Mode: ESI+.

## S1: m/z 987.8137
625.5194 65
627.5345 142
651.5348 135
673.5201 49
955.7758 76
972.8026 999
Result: Ion formula probably C63H107N2O6+. This ion alone may not settle the call. tR 10.2 min.

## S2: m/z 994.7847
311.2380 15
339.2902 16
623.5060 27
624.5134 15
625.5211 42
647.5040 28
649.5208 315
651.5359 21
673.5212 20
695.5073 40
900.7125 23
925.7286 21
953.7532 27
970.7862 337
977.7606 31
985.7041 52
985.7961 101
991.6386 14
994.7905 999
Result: Composition C65H104NO6+; not identified further. A better scan would help confirm this. tR 9.9 min.

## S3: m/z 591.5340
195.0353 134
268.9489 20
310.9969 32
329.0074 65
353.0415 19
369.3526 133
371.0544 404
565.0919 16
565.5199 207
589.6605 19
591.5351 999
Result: Ion formula probably C38H71O4+. A better scan would help confirm this. tR 10.5 min.

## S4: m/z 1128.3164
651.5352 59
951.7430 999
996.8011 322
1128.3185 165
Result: Likely siloxane background ion. A better scan would help confirm this. tR 10.1 min.

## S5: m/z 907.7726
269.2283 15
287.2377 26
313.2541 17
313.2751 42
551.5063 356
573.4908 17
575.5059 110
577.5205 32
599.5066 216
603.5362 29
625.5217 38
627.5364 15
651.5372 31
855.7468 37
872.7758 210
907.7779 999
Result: Likely formula C59H102O6 ([M+H]+, ion C59H103O6+). tR 10.3 min.

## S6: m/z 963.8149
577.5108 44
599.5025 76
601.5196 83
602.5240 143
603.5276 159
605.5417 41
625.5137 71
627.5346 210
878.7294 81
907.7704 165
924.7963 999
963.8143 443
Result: Ion formula probably C61H107N2O6+. This ion alone may not settle the call. tR 10.2 min.

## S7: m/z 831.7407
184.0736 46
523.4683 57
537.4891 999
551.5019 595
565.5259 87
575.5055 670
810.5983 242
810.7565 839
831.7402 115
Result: Ion formula probably C53H99O6+. A better scan would help confirm this. tR 10.4 min.

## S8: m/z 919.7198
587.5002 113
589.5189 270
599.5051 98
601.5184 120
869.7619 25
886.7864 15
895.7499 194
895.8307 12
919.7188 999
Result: Ion formula probably C57H100KO6+. tR 10.3 min.

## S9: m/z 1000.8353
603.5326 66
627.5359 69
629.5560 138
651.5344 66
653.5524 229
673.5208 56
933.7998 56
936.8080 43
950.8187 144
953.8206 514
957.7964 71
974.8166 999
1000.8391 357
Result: Ion formula probably C65H110NO6+. Class: Glycerolipids. tR 10.4 min.

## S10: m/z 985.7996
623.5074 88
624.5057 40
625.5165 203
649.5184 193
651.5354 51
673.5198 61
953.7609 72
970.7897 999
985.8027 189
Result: Ion formula probably C63H105N2O6+. This ion alone may not settle the call. tR 9.9 min.

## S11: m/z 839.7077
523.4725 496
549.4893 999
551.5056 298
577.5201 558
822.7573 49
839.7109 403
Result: Ion formula probably C52H96NaO6+. tR 10.3 min.

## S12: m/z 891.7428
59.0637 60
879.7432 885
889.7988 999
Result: Composition C56H100NaO6+; not identified further. This ion alone may not settle the call. tR 10.3 min.

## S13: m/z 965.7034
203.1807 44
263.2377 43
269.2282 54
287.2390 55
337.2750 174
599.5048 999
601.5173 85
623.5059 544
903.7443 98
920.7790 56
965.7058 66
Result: Ion formula probably C61H98KO6+. tR 9.9 min.

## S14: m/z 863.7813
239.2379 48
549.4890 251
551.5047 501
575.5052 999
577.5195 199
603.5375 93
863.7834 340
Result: Ion formula probably C53H103N2O6+. This ion alone may not settle the call. tR 10.3 min.

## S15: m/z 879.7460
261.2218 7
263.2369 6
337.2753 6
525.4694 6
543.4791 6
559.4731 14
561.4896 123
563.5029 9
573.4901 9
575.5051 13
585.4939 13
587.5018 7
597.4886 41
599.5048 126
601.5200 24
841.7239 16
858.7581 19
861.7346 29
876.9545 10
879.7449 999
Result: Mass differences fit H2O to 861.7346. Ion formula probably C57H99O6+. tR 10.1 min.

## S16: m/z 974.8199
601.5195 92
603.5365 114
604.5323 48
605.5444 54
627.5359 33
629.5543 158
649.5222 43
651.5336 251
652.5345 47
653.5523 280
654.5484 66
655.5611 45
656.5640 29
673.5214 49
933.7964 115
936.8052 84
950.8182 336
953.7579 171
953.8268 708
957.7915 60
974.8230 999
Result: Ion formula probably C63H108NO6+. tR 10.4 min.

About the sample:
Sample origin: Rattus norvegicus
Study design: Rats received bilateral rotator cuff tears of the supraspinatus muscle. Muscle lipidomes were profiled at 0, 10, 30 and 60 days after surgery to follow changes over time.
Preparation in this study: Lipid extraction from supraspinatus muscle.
Material: supraspinatus muscle
Health: rotator cuff tear
Setting: right shoulder
Time: 10 days after surgery
Study: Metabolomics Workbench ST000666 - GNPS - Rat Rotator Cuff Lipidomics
Tags: Metabolomics Workbench, ST000666, MS analysis
